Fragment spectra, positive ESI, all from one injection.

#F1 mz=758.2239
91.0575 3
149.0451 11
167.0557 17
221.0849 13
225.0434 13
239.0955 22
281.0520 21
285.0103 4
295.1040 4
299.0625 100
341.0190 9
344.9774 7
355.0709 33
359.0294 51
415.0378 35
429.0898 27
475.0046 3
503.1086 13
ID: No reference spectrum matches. No confident formula. Low-mass fragments fit 167.0557 C6H7N4O2+, 149.0451 C6H5N4O+. Retention 15.0 min.

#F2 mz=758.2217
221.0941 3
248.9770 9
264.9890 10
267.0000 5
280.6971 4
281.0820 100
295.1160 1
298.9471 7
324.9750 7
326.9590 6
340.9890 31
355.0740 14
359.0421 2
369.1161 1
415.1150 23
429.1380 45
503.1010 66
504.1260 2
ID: Reads as siloxane background ion. A better scan would help confirm this. Confidence 0.93. Retention 15.0 min.

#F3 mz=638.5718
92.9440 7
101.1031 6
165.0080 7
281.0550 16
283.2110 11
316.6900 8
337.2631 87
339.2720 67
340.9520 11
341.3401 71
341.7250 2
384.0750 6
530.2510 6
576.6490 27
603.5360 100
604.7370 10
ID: Ion formula probably C39H76NO5+. Retention 14.7 min.

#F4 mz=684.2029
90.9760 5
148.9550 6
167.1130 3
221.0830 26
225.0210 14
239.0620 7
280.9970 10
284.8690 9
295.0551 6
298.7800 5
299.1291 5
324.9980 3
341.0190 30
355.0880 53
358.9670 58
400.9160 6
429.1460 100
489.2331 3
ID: Reads as siloxane background ion. A better scan would help confirm this. Confidence 0.93. Retention 14.9 min.

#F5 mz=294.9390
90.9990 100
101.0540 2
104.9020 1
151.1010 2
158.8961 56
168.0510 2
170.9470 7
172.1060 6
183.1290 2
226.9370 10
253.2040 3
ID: Reads as inorganic or metal-containing ion. A better scan would help confirm this. Confidence 0.78. Retention 14.8 min.

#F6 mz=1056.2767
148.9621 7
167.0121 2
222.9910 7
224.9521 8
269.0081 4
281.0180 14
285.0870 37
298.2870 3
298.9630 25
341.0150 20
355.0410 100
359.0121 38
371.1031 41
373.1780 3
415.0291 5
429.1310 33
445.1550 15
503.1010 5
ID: Reads as siloxane background ion. A better scan would help confirm this. Confidence 0.93. Retention 14.8 min.

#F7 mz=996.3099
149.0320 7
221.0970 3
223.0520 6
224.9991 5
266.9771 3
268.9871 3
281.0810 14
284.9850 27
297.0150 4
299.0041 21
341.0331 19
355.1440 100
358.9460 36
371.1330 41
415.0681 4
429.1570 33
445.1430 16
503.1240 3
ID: Reads as siloxane background ion. A better scan would help confirm this. Confidence 0.93. Retention 14.9 min.

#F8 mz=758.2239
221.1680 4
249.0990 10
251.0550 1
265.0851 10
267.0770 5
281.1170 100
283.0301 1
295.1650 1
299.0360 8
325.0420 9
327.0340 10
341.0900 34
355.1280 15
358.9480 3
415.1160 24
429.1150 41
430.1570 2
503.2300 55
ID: Reads as siloxane background ion. A better scan would help confirm this. Confidence 0.93. Retention 15.0 min.

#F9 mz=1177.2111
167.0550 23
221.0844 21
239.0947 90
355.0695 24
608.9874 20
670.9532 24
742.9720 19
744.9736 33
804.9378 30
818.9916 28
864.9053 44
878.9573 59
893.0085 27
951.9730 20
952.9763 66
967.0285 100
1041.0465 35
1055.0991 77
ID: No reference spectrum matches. No confident formula. Retention 14.7 min.

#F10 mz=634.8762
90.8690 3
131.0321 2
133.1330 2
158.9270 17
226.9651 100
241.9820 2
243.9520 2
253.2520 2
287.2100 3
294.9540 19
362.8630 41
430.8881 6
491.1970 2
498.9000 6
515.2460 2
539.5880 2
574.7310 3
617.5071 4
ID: Reads as inorganic or metal-containing ion. Confidence 0.65. Retention 14.9 min.

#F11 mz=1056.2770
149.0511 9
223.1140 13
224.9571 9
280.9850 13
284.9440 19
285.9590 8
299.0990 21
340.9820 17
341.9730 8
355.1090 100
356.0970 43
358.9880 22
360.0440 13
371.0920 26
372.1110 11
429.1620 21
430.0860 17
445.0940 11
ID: Reads as siloxane background ion. A better scan would help confirm this. Confidence 0.93. Retention 14.9 min.

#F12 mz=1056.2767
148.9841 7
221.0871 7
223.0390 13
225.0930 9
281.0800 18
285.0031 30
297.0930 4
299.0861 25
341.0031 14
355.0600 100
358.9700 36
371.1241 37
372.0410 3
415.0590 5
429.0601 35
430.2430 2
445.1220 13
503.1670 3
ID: Reads as siloxane background ion. A better scan would help confirm this. Confidence 0.93. Retention 14.8 min.

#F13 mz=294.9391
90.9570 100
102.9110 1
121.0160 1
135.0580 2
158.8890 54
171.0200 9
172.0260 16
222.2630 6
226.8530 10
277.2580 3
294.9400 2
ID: Reads as inorganic or metal-containing ion. Confidence 0.65. Retention 14.7 min.

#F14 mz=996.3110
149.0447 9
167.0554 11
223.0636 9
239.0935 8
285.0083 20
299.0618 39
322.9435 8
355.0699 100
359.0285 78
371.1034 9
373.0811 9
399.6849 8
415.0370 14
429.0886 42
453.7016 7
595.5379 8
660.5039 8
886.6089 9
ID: Reads as siloxane background ion. Confidence 0.95. Retention 15.1 min.

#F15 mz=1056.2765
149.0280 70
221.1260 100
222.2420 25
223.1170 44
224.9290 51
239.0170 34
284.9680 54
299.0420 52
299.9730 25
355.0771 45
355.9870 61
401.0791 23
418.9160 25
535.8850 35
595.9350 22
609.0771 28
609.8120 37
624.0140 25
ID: Reads as siloxane background ion. A better scan would help confirm this. Confidence 0.93. Retention 14.7 min.

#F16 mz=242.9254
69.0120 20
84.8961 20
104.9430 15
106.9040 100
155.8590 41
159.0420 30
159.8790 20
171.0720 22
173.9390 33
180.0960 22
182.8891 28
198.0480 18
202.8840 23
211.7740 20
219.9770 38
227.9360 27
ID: Reads as inorganic or metal-containing ion. Confidence 0.65. Retention 14.7 min.

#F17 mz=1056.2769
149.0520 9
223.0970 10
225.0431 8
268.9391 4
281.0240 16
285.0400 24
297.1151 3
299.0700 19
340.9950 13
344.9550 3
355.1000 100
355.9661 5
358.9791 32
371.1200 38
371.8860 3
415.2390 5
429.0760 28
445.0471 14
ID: Reads as siloxane background ion. A better scan would help confirm this. Confidence 0.93. Retention 15.0 min.

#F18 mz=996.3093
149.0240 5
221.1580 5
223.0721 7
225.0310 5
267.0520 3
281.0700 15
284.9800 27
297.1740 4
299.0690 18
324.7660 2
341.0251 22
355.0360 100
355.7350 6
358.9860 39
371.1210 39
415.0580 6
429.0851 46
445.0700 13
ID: Reads as siloxane background ion. A better scan would help confirm this. Confidence 0.93. Retention 15.0 min.

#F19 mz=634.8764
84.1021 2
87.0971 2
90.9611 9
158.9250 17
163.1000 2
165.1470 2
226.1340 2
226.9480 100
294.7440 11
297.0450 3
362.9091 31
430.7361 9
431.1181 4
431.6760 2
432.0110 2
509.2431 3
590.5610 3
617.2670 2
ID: Reads as inorganic or metal-containing ion. Confidence 0.65. Retention 15.0 min.

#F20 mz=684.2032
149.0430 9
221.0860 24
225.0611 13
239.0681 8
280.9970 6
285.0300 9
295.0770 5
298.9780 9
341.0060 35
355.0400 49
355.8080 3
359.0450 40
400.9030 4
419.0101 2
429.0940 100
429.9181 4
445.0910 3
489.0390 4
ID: Reads as siloxane background ion. A better scan would help confirm this. Confidence 0.93. Retention 14.7 min.

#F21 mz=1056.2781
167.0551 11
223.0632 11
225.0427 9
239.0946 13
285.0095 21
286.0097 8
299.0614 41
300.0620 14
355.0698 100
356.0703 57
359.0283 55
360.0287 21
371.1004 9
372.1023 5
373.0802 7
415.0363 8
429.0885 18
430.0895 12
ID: Reads as siloxane background ion. Confidence 0.95. Retention 15.0 min.

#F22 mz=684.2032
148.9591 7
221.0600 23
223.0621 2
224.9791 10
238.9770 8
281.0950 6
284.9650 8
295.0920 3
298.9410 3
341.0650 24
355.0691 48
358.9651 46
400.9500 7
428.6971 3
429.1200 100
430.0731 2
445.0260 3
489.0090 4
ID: Reads as siloxane background ion. A better scan would help confirm this. Confidence 0.93. Retention 14.7 min.

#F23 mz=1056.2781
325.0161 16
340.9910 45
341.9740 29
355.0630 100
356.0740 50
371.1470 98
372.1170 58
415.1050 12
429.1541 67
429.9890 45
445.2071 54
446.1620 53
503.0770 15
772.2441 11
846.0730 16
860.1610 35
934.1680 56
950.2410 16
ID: Reads as siloxane background ion. A better scan would help confirm this. Confidence 0.93. Retention 15.0 min.

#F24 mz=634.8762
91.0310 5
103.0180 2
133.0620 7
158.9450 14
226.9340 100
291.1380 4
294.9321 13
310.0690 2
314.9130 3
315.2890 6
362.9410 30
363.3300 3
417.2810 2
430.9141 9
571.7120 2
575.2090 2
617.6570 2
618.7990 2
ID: Reads as inorganic or metal-containing ion. Confidence 0.65. Retention 14.8 min.

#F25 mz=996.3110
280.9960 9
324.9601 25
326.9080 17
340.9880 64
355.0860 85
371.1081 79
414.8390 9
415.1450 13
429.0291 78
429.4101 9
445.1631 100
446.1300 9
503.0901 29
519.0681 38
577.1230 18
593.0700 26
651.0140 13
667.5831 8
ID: Reads as siloxane background ion. A better scan would help confirm this. Confidence 0.93. Retention 15.1 min.

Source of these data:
Organism or sample type: Komagataella phaffii
Instrument: Orbitrap ID-X
Sample: method: reverse phase, positive mode, MSn (MS3) on Orbitrap ID-X; material: yeast cells
Data set: Komagataella phaffii lipids RP IDX
Repository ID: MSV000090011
